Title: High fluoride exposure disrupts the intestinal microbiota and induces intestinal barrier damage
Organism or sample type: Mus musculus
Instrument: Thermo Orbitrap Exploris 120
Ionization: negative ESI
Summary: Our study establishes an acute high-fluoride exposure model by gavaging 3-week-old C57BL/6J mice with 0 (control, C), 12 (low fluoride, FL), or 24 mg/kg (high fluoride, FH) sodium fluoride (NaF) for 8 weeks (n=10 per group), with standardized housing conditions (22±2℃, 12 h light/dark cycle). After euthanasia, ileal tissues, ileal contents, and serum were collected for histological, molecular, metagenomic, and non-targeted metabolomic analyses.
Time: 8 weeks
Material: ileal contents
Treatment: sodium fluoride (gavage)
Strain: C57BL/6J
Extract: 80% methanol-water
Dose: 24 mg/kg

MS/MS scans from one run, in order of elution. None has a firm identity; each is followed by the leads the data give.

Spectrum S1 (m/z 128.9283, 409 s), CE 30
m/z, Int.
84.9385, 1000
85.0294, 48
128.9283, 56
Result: Likely inorganic or metal-containing ion. Confidence 0.80.

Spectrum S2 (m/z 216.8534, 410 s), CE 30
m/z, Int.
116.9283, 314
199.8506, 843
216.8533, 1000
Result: Likely inorganic or metal-containing ion. Confidence 0.80.

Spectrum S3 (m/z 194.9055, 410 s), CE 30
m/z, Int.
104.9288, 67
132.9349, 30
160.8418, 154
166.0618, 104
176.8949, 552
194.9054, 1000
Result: Likely inorganic or metal-containing ion. Confidence 0.80.

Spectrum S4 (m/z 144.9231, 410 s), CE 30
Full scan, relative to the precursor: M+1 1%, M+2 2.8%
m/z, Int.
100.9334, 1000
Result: Likely inorganic or metal-containing ion. A better scan would help confirm this. Confidence 0.78.

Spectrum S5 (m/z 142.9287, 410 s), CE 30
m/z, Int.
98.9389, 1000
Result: Likely inorganic or metal-containing ion. A better scan would help confirm this. Confidence 0.78.

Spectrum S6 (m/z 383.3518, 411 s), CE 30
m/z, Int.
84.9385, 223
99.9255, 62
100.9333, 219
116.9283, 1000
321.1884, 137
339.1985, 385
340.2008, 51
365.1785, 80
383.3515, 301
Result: Tentative composition C24H47O3-. A better scan would help confirm this. The spectrum may be mixed.

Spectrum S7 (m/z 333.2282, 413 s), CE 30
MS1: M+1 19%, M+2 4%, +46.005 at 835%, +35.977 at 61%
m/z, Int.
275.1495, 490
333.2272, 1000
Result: Composition C17H33O6-; not identified further. A better scan would help confirm this. Confidence 0.90.
Fragment ions: 275.1495 = C13H23O6- (C4H10 lost); 333.2272 = C17H33O6- (precursor)

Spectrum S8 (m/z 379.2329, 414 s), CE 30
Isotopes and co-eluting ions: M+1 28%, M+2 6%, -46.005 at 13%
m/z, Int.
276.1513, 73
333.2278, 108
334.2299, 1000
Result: Tentative composition C18H35O8-. This ion alone may not settle the call. Some main peaks are unassigned, so the spectrum may be mixed.

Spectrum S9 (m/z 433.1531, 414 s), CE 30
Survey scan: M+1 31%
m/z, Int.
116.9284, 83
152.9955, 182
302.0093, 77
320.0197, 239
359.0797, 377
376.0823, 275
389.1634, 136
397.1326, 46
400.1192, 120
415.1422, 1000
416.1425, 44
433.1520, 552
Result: Neutral losses: H2O to 415.1422, CO2 to 389.1634. Ranked ion formulas (unconfirmed): C21H26N2O6P- (80% of fragment height); C19H29O9S- (71% of fragment height); C22H26ClN2O5- (80% of fragment height). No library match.

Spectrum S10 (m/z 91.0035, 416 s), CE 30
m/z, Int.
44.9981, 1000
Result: Composition C2H3O4-; not identified further. A better scan would help confirm this. Confidence 0.93.
Fragment ions: 44.9981 = CHO2- (CH2O2 lost)

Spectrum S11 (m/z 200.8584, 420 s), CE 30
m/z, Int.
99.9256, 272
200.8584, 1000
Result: Likely inorganic or metal-containing ion. A better scan would help confirm this. Confidence 0.67.

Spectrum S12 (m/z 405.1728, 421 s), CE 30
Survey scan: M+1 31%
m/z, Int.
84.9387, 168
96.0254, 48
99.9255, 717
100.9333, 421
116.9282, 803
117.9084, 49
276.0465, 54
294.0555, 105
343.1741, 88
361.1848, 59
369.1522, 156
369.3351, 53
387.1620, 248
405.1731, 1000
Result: Neutral losses: H2O to 387.1620, 2 H2O to 369.1522. No formula scored well. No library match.

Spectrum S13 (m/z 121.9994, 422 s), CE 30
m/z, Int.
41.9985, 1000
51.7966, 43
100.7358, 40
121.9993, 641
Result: Tentative composition C4N3O2-. A better scan would help confirm this.

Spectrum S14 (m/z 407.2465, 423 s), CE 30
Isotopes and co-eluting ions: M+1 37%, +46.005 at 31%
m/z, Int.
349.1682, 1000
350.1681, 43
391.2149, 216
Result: Ranked ion formulas (unconfirmed): C20H39O6S- (84% of fragment height). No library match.

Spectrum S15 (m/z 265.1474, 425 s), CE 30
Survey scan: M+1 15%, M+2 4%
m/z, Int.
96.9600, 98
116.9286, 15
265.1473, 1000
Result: [M-H]- of C12H26O4S: Dodecyl sulfate, CCCCCCCCCCCCOS(=O)(=O)O, or an isomer much like it. Likely class: Organic sulfuric acids and derivatives. Confidence 0.91.
Structure candidates for C12H26O4S [M-H]-, most likely first: Dodecyl sulfate, CCCCCCCCCCCCOS(=O)(=O)O 91%; not listed 9%
Fragment ions: 96.9600 = HO4S-; 265.1473 = C12H25O4S- (precursor)

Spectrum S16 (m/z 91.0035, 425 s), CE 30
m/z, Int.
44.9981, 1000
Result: Composition C2H3O4-; not identified further. A better scan would help confirm this. Confidence 0.92.
Fragment ions: 44.9981 = CHO2- (CH2O2 lost)

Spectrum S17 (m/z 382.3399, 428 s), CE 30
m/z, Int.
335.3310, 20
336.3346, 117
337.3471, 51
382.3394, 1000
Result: Composition C24H45O3-; not identified further. The selected precursor is its M+1 isotope peak.

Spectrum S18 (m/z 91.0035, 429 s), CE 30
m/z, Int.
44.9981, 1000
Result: Composition C2H3O4-; not identified further. A better scan would help confirm this. Confidence 0.93.
Fragment ions: 44.9981 = CHO2- (CH2O2 lost)

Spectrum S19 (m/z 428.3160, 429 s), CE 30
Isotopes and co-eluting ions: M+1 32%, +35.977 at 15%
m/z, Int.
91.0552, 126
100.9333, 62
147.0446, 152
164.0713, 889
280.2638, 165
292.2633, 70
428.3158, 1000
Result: Tentatively the lipid FA 18:1 amide of phenylalanine (C27H43NO3, [M-H]-). Confidence 0.64.
Fragment ions: 91.0552 = C7H7-; 147.0446 = C9H7O2-; 164.0713 = C9H10NO2-; 280.2638 = C18H34NO-; 292.2633 = C19H34NO-; 428.3158 = C27H42NO3- (precursor)

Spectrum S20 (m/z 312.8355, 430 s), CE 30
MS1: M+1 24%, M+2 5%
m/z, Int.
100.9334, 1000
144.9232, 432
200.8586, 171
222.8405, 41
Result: Likely inorganic or metal-containing ion. Confidence 0.80.

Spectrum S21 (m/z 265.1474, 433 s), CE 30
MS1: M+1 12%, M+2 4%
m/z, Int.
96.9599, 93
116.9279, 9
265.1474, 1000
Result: [M-H]- of C12H26O4S: Dodecyl sulfate, CCCCCCCCCCCCOS(=O)(=O)O, or an isomer much like it. Confidence 0.91.
Structure candidates for C12H26O4S [M-H]-, most likely first: Dodecyl sulfate, CCCCCCCCCCCCOS(=O)(=O)O 91%; not listed 9%
Fragment ions: 96.9599 = HO4S-; 265.1474 = C12H25O4S- (precursor)

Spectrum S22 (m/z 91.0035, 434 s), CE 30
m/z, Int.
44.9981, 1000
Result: Composition C2H3O4-; not identified further. A better scan would help confirm this. Confidence 0.92.
Fragment ions: 44.9981 = CHO2- (CH2O2 lost)

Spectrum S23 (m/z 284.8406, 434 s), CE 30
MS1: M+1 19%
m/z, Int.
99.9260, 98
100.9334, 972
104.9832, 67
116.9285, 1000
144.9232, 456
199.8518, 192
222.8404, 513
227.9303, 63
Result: Likely inorganic or metal-containing ion. Confidence 0.80.

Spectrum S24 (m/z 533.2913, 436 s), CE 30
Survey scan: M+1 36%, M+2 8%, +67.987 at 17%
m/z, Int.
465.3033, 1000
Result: [M-H+HCOONa]- of C27H46O4S; a weak lead is cholesterol sulfate, CC(C)CCCC(C)C1CCC2C3CC=C4CC(OS(=O)(=O)O)CCC4(C)C3CCC12C or something close to it. This ion alone may not settle the call. Confidence 0.60.
Fragment ions: 465.3033 = C27H45O4S- (CHNaO2 lost)

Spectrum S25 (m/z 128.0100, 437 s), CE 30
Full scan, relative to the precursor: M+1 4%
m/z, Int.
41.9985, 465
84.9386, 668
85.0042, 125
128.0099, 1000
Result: Composition C3H2N3O3-; not identified further.
